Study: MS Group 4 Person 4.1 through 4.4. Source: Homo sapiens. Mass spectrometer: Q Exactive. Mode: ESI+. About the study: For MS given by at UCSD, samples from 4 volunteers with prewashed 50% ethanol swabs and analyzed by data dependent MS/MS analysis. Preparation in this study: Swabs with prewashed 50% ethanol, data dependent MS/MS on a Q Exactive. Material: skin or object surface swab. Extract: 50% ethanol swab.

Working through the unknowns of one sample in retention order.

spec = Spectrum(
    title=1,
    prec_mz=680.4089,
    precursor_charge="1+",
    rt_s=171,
    peaks=[(87.045, 194, "C4H7O2+"), (89.060, 999, "C4H9O2+"), (90.064, 45), (100.112, 32), (117.055, 36), (117.091, 36), (131.070, 54, "C6H11O3+"), (133.086, 650), (134.089, 39), (175.097, 42, "C8H15O4+"), (177.112, 184), (205.107, 92, "C9H17O5+"), (209.165, 32), (210.149, 36), (221.138, 30)]
)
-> Ion C29H62NO16+, likely [M+NH4]+ of C29H58O16; structure open. (p = 0.84).
Candidates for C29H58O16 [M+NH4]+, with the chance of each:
  O=C(O)CCOCCOCCOCCOCCOCCOCCOCCOCCOCCOCCOCCOCCOCCO (0.21)
  COC(=O)COCCOCCOCCOCCOCCOCCOCCOCCOCCOCCOCCOCCOCCO (0.11)
  O=COCCOCCOCCOCCOCCOCCOCCOCCOCCOCCOCCOCCOCCOCCO (in silico) (0.04)
  something else (0.64)

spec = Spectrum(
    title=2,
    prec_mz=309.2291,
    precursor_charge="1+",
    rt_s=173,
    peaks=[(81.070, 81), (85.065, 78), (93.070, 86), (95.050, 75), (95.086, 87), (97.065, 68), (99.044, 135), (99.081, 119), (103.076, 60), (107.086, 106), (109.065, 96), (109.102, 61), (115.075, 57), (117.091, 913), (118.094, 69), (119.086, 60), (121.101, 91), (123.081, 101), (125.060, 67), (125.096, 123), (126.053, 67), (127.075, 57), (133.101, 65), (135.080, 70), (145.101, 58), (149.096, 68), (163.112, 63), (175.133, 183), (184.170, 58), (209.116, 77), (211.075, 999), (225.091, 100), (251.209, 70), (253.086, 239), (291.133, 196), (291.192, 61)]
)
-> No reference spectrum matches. No formula scored well. Fragments with one fitting formula: 145.101 C11H13+, 121.101 C9H13+, 119.086 C9H11+, 117.091 C6H13O2+, 109.102 C8H13+, 109.065 C7H9O+, 107.086 C8H11+, 103.076 C5H11O2+, 99.081 C6H11O+, 99.044 C5H7O2+, 97.065 C6H9O+, 95.086 C7H11+, 95.050 C6H7O+, 93.070 C7H9+, 85.065 C5H9O+, 81.070 C6H9+.

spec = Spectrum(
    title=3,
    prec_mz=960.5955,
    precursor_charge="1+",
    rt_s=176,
    peaks=[(87.045, 276, "C4H7O2+"), (89.060, 999, "C4H9O2+ (piece *CCOCCO)"), (90.064, 39), (131.070, 72, "C6H11O3+"), (133.086, 683), (134.089, 46), (175.096, 40, "C8H15O4+"), (177.112, 187)]
)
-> [M+NH4]+ of C42H86O22, probably OCCOCCOCCOCCOCCOCCOCCOCCOCCOCCOCCOCCOCCOCCOCCOCCOCCOCCOCCOCCOCCO. (p = 0.77).
Candidates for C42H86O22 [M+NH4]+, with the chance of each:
  OCCOCCOCCOCCOCCOCCOCCOCCOCCOCCOCCOCCOCCOCCOCCOCCOCCOCCOCCOCCOCCO (0.77)
  something else (0.23)

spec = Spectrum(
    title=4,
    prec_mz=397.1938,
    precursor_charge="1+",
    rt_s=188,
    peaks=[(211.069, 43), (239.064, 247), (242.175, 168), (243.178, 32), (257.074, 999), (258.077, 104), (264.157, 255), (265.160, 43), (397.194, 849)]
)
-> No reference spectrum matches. Candidate ion formulas, none certain: C17H30N2NaO7+ (77% of fragment height).

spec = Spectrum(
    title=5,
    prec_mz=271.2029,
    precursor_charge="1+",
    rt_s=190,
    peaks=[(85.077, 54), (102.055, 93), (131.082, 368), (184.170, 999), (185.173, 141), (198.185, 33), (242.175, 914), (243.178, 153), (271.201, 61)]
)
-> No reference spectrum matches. Candidate ion formulas, none certain: C14H27N2O3+ (79% of fragment height). Fragments with one fitting formula: 131.082 C5H11N2O2+, 102.055 C4H8NO2+, 85.077 C4H9N2+.

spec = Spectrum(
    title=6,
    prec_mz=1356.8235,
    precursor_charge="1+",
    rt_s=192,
    peaks=[(87.045, 338, "C4H7O2+"), (89.060, 999, "C4H9O2+"), (113.060, 48, "C6H9O2+"), (117.091, 51, "C6H13O2+"), (131.070, 81, "C6H11O3+"), (133.086, 638), (134.089, 36), (175.096, 50, "C8H15O4+"), (177.112, 177), (221.138, 31), (242.175, 134, "C13H24NO3+")]
)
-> Best ion formula, uncertain: C60H126NO31+. (p = 0.61).
Candidates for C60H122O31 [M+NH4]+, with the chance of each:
  OCCOCCOCCOCCOCCOCCOCCOCCOCCOCCOCCOCCOCCOCCOCCOCCOCCOCCOCCOCCOCCOCCOCCOCCOCCOCCOCCOCCOCCOCCO (0.44)
  something else (0.56)

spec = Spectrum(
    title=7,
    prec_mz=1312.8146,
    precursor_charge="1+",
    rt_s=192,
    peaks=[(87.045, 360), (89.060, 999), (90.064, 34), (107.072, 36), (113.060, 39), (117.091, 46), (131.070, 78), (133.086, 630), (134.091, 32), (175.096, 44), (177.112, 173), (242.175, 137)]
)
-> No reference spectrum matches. No formula scored well. Fragments with one fitting formula: 89.060 C4H9O2+, 87.045 C4H7O2+.

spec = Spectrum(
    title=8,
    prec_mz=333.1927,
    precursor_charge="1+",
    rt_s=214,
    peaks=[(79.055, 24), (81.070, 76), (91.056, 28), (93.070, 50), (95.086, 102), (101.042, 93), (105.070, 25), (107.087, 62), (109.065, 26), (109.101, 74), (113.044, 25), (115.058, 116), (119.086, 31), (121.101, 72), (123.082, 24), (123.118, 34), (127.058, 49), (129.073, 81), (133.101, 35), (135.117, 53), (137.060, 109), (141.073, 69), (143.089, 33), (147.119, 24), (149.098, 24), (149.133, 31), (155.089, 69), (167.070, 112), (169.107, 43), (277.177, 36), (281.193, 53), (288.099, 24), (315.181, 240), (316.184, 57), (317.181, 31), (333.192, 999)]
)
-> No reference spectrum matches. No formula scored well. Fragments with one fitting formula: 149.133 C11H17+, 135.117 C10H15+, 121.101 C9H13+, 119.086 C9H11+, 109.101 C8H13+, 109.065 C7H9O+, 105.070 C8H9+, 95.086 C7H11+, 93.070 C7H9+, 81.070 C6H9+, 79.055 C6H7+.

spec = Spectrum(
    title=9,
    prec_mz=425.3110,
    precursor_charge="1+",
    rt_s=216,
    peaks=[(81.070, 34), (87.045, 34), (89.060, 95, "C4H9O2+"), (93.070, 36), (95.050, 39), (95.086, 35), (97.065, 32), (99.044, 42, "C5H7O2+"), (99.081, 71, "C6H11O+"), (101.096, 34), (107.086, 44, "C8H11+"), (109.065, 38), (115.076, 93, "C6H11O2+"), (117.091, 999, "C6H13O2+"), (118.095, 76), (123.044, 37), (123.081, 33), (125.096, 34), (133.086, 45), (151.039, 36), (167.994, 67), (175.133, 295, "C9H19O3+"), (176.136, 37), (233.174, 62, "C12H25O4+"), (259.099, 33)]
)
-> Likely PPG (7), CC(O)COC(C)COC(C)COC(C)COC(C)COC(C)COC(C)CO or a close isomer (C21H44O8, [M+H]+). (p = 0.78).
Candidates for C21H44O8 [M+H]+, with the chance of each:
  PPG (7), CC(O)COC(C)COC(C)COC(C)COC(C)COC(C)COC(C)CO (0.34)
  OCCCOCCCOCCCOCCCOCCCOCCCOCCCO (0.05)
  CC(O)COCC(C)OCC(C)OCC(C)OCC(C)OCC(C)OCC(C)O (0.04)
  something else (0.57)

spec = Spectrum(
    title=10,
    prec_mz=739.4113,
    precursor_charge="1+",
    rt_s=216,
    peaks=[(80.055, 28), (81.034, 16), (83.050, 15), (87.045, 136, "C4H7O2+"), (89.060, 485, "C4H9O2+"), (90.064, 20), (99.044, 19), (101.060, 34, "C5H9O2+"), (102.068, 30), (107.071, 15), (113.060, 18), (117.091, 24, "C6H13O2+"), (124.081, 19), (131.070, 20, "C6H11O3+"), (133.086, 264), (134.089, 16), (145.086, 17), (175.096, 15), (177.112, 75), (201.111, 23), (221.139, 15), (551.302, 19), (739.408, 999, "C33H64NaO16+ (precursor)")]
)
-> Best ion formula, uncertain: C33H64NaO16+. Another ion of the same compound would help confirm this. (p = 0.55)

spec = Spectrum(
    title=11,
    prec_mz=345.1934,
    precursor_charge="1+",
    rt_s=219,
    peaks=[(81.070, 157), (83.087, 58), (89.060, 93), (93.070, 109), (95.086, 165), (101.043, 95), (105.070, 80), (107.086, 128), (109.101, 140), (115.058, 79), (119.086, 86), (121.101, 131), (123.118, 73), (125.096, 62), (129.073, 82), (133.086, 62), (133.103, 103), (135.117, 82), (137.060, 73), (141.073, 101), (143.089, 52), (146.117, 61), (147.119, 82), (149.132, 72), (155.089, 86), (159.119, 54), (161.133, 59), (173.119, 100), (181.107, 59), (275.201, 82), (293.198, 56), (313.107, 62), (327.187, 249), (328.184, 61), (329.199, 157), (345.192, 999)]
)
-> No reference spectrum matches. No formula scored well. Fragments with one fitting formula: 161.133 C12H17+, 149.132 C11H17+, 135.117 C10H15+, 125.096 C8H13O+, 121.101 C9H13+, 119.086 C9H11+, 109.101 C8H13+, 107.086 C8H11+, 105.070 C8H9+, 95.086 C7H11+, 93.070 C7H9+, 89.060 C4H9O2+, 81.070 C6H9+.

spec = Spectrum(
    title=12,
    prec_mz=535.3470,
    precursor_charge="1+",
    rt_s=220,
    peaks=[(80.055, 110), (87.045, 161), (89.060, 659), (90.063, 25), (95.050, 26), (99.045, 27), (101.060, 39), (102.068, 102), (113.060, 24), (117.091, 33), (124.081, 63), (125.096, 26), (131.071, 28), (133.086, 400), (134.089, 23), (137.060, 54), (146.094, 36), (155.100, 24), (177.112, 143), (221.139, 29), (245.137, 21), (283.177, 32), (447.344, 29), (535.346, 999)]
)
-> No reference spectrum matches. Candidate ion formulas, none certain: C27H51O10+ (83% of fragment height). If right, neutral C27H50O10, [M+H]+. Assuming C27H51O10+: fragments: 283.177 C12H27O7+, 221.139 C10H21O5+, 137.060 C8H9O2+, 131.071 C6H11O3+, 117.091 C6H13O2+, 101.060 C5H9O2+, 99.045 C5H7O2+, 89.060 C4H9O2+, 87.045 C4H7O2+.

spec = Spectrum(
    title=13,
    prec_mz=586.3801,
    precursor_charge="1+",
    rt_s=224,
    peaks=[(80.055, 121), (87.045, 228, "C4H7O2+"), (89.060, 897, "C4H9O2+"), (90.064, 37), (102.068, 125), (109.101, 63, "C8H13+"), (117.091, 56, "C6H13O2+"), (124.081, 95), (131.070, 38), (133.086, 523), (134.089, 33), (146.094, 41), (157.086, 39), (166.090, 30), (177.112, 197), (188.103, 32), (199.133, 999, "C11H19O3+"), (200.136, 136), (221.138, 51, "C10H21O5+"), (283.174, 33)]
)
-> Ion C27H56NO12+, likely [M+NH4]+ of C27H52O12; structure open. This scan alone may not settle the call. (p = 0.75)

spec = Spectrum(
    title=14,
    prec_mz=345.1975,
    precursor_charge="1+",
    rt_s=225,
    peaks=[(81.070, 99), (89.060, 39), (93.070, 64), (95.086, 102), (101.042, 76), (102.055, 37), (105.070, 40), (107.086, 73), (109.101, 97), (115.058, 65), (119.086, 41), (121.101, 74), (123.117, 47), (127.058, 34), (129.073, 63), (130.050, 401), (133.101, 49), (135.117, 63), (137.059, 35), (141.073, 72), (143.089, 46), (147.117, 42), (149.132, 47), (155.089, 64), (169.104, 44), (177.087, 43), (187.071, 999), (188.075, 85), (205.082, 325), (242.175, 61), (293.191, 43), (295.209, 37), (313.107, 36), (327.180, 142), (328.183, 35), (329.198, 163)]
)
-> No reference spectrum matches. No formula scored well. Fragments with one fitting formula: 135.117 C10H15+, 130.050 C5H8NO3+, 121.101 C9H13+, 109.101 C8H13+, 107.086 C8H11+, 95.086 C7H11+, 93.070 C7H9+, 81.070 C6H9+.

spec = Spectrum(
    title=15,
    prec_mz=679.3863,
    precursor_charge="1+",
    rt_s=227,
    peaks=[(80.055, 113), (87.045, 312, "C4H7O2+"), (89.060, 952, "C4H9O2+"), (90.063, 41), (102.068, 98), (113.060, 33), (117.091, 73, "C6H13O2+"), (124.081, 69), (131.070, 47, "C6H11O3+"), (133.086, 543), (134.089, 42), (146.094, 45), (155.098, 32), (175.097, 33), (177.112, 221), (221.138, 59, "C10H21O5+"), (249.089, 30), (283.175, 34), (447.348, 30), (679.387, 999, "C31H60NaO14+ (precursor)")]
)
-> Ion C31H60NaO14+, likely [M+Na]+ of C31H60O14; structure open. Another ion of the same compound would help confirm this. (p = 0.70)

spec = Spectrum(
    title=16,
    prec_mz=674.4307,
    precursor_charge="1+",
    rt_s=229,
    peaks=[(80.055, 107), (87.045, 234, "C4H7O2+"), (89.060, 961, "C4H9O2+"), (90.064, 45), (102.068, 135), (109.101, 60, "C8H13+"), (113.060, 38), (117.091, 63, "C6H13O2+"), (124.081, 82), (131.070, 46, "C6H11O3+"), (133.086, 593), (134.089, 35), (146.094, 43), (157.086, 45, "C8H13O3+"), (166.090, 35), (177.112, 204), (188.102, 32), (199.133, 999, "C11H19O3+"), (200.136, 122), (215.127, 63, "C11H19O4+"), (221.138, 49, "C10H21O5+"), (283.175, 32)]
)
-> Ion C31H64NO14+, likely [M+NH4]+ of C31H60O14; structure open. (p = 0.72)
